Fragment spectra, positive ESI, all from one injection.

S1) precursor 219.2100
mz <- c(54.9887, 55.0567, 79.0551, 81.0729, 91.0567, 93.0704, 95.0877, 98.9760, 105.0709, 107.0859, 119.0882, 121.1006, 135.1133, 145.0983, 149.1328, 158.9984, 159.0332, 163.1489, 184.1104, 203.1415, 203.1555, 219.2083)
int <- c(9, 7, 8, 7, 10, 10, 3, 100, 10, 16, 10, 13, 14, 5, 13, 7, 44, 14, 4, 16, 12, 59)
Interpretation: Small ions: 163.1489 C12H19+, 149.1328 C11H17+, 121.1006 C9H13+, 107.0859 C8H11+, 93.0704 C7H9+, 79.0551 C6H7+. No formula scored well. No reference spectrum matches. RT 658 s.

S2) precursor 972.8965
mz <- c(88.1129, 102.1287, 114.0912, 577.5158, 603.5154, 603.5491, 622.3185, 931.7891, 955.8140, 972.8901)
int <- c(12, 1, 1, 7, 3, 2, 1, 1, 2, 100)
ion <- c(NA, NA, NA, "C37H69O4+", NA, NA, NA, NA, NA, "C62H118NO6+ precursor")
Interpretation: Best ion formula, uncertain: C62H118NO6+. Confidence 0.64. RT 634 s.

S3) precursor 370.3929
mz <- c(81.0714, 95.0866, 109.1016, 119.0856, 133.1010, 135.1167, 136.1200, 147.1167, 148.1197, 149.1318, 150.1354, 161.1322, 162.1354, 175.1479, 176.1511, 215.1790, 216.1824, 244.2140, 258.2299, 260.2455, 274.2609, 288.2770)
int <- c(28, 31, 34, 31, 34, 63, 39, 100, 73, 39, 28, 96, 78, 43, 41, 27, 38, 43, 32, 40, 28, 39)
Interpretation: Small ions: 161.1322 C12H17+, 149.1318 C11H17+, 147.1167 C11H15+, 135.1167 C10H15+, 133.1010 C10H13+, 119.0856 C9H11+, 109.1016 C8H13+. No formula scored well. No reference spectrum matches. RT 640 s.

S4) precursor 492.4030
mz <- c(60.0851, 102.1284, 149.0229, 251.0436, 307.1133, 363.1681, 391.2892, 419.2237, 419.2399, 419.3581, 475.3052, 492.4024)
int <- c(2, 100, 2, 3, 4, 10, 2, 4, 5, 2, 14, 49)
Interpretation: Small ions: 102.1284 C6H16N+. Ranked ion formulas (unconfirmed): C30H54NO4+ (35% of fragment height). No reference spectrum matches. RT 671 s.

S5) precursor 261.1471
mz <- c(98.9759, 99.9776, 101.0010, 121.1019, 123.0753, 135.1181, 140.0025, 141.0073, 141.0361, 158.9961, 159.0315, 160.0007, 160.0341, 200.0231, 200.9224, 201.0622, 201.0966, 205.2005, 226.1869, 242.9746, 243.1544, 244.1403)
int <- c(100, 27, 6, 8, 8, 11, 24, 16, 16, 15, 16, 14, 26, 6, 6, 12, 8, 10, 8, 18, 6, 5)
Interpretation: Small ions: 121.1019 C9H13+. No formula scored well. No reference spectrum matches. RT 664 s.

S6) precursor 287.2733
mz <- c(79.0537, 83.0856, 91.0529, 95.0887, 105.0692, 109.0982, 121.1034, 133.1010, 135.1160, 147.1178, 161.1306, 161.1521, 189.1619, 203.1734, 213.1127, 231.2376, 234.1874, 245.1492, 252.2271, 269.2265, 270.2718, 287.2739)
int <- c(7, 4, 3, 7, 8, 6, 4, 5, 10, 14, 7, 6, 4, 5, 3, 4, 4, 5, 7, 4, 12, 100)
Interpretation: Best ion formula, uncertain: C21H35+. RT 645 s.

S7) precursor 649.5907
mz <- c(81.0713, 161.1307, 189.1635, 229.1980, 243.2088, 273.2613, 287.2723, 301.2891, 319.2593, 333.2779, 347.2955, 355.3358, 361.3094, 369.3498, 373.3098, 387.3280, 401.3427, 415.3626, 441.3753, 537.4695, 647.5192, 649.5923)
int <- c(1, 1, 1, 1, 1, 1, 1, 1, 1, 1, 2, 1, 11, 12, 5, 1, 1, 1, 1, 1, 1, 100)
ion <- c(NA, NA, "C14H21+", NA, NA, NA, "C21H35+", "C22H37+", NA, "C22H37O2+", "C23H39O2+", "C26H43+", "C24H41O2+", "C27H45+", "C25H41O2+", "C26H43O2+", "C27H45O2+", NA, "C30H49O2+", "C37H61O2+", NA, "C45H77O2+ precursor")
Interpretation: Tentatively the lipid CE 18:2 (C45H76O2, [M+H]+). Confidence 0.57. RT 643 s.

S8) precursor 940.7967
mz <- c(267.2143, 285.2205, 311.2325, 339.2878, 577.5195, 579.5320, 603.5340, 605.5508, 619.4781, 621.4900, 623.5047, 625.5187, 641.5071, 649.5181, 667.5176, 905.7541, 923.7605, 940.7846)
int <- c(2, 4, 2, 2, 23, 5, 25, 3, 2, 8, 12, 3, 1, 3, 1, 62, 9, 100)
ion <- c(NA, "C20H29O+", NA, NA, "C37H69O4+", "C37H71O4+", "C39H71O4+", "C39H73O4+", NA, NA, "C41H67O4+", "C41H69O4+", NA, NA, NA, "C59H101O6+", NA, NA)
Interpretation: Best ion formula, uncertain: C59H106NO7+. RT 573 s.

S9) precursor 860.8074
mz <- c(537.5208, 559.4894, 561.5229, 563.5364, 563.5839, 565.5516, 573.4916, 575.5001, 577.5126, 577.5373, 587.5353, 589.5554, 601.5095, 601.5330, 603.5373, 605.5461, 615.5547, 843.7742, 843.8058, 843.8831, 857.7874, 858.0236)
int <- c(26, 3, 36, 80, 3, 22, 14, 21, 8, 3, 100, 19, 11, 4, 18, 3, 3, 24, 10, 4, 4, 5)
ion <- c("C35H69O3+", NA, "C37H69O3+", "C37H71O3+", NA, NA, NA, "C37H67O4+", NA, NA, NA, "C39H73O3+", NA, NA, "C39H71O4+", NA, NA, NA, NA, NA, NA, NA)
Interpretation: The ion is C55H106NO5+. Class: Glycerolipids. Confidence 0.99. RT 649 s.

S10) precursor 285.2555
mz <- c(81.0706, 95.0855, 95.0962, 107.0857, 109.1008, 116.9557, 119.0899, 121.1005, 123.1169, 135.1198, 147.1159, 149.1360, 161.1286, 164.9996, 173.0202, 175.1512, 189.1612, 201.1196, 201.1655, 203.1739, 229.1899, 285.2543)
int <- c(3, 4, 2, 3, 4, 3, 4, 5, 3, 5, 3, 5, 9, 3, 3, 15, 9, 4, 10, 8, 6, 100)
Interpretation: Small ions: 123.1169 C9H15+, 121.1005 C9H13+, 109.1008 C8H13+, 107.0857 C8H11+, 95.0855 C7H11+, 81.0706 C6H9+. No formula scored well. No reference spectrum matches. RT 658 s.

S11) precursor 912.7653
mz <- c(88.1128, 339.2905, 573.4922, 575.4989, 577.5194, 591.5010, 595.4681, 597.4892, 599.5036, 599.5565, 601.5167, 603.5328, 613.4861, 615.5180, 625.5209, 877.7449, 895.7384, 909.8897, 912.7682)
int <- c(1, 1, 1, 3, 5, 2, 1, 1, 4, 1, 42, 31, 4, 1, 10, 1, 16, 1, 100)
ion <- c(NA, NA, NA, NA, "C37H69O4+", NA, NA, NA, "C39H67O4+", NA, "C39H69O4+", "C39H71O4+", "C39H65O5+", NA, "C41H69O4+", NA, "C57H99O7+", NA, "C57H102NO7+ precursor")
Interpretation: Best ion formula, uncertain: C57H102NO7+. RT 591 s.

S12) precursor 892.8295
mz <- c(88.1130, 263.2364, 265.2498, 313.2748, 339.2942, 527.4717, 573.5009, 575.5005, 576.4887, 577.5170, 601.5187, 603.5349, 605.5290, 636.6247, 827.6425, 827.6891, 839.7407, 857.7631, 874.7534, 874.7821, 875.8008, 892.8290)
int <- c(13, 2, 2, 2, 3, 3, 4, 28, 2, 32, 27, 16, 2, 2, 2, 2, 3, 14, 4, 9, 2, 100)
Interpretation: The ion is C56H110NO6+. RT 624 s.

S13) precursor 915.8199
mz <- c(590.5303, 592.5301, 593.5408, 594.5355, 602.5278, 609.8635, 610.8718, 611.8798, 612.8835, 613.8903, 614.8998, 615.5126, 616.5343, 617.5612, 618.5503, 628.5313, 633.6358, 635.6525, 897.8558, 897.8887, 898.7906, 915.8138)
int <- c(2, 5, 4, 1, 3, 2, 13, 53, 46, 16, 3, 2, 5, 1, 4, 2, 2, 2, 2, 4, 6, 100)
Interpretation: Best ion formula, uncertain: C58H108NO6+. The selected precursor is its M+1 isotope peak. RT 628 s.

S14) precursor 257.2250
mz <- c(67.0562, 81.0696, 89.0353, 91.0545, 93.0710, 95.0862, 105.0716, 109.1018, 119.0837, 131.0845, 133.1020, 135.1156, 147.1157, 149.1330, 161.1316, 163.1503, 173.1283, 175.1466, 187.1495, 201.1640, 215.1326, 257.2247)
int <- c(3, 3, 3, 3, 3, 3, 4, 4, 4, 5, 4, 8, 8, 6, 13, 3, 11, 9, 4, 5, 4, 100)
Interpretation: Tentatively Androstane-3,17-diol, CC12CCC3C(CCC4CC(O)CCC43C)C1CCC2O (C19H32O2, [M+H-2H2O]+). RT 658 s.

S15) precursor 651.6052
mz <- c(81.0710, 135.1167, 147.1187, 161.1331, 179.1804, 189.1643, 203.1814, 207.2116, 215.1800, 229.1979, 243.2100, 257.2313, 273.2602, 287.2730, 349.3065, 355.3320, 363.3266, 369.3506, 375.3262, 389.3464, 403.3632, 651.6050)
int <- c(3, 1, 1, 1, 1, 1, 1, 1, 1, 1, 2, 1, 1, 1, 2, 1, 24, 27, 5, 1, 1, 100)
ion <- c(NA, NA, NA, "C12H17+", NA, NA, NA, "C15H27+", NA, NA, "C18H27+", NA, NA, "C21H35+", NA, NA, "C24H43O2+", "C27H45+", "C25H43O2+", NA, NA, "C45H79O2+ precursor")
Interpretation: Tentatively the lipid CE 18:1 (C45H78O2, [M+H]+). Confidence 0.60. RT 655 s.

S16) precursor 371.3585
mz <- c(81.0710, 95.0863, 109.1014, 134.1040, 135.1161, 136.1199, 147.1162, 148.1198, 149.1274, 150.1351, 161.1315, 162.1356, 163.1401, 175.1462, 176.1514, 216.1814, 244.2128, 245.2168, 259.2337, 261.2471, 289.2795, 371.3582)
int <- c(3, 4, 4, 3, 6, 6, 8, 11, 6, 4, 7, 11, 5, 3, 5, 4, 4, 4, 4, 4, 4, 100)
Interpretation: Small ions: 149.1274 C6H17N2O2+, 147.1162 C11H15+, 135.1161 C10H15+, 109.1014 C8H13+, 95.0863 C7H11+. No formula scored well. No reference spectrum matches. RT 640 s.

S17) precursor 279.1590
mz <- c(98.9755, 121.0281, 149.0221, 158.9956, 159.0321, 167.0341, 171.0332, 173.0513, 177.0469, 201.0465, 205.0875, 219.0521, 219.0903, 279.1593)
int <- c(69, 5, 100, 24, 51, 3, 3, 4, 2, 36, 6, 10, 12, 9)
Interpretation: Likely calcium adduct ion: CaC10H27N2O4+. Confidence 0.73. RT 667 s.

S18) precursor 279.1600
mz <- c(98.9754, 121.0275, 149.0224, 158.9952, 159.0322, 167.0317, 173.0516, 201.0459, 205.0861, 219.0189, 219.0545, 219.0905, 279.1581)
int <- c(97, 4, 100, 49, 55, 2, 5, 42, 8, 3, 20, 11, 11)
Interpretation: Likely calcium adduct ion: CaC10H27N2O4+. Confidence 0.73. RT 687 s.

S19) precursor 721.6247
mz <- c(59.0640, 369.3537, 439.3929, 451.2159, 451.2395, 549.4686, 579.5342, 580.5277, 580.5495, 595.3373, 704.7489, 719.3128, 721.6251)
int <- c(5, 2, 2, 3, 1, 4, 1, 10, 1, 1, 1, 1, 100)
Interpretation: Best ion formula, uncertain: C47H81N2O3+. This ion alone may not settle the call. RT 572 s.

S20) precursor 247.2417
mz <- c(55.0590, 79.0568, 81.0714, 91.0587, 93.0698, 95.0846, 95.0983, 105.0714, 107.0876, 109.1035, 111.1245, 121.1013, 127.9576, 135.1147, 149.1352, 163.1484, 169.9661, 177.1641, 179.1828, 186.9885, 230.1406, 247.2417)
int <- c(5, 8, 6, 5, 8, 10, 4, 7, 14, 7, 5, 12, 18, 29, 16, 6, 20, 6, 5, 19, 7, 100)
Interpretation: Small ions: 163.1484 C12H19+, 121.1013 C9H13+, 93.0698 C7H9+. No formula scored well. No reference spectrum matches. RT 642 s.

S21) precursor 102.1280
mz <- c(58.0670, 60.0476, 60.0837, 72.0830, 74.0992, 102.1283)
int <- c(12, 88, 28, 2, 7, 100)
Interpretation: Best ion formula, uncertain: C6H16N+. Much of the strong signal is not assigned to this ion. RT 669 s.

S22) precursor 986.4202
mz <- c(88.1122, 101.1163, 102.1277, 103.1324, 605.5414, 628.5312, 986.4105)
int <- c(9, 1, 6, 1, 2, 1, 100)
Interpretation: Small ions: 102.1277 C6H16N+, 88.1122 C5H14N+. No formula scored well. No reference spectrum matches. RT 629 s.

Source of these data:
Source: Homo sapiens
Material: plasma
Project: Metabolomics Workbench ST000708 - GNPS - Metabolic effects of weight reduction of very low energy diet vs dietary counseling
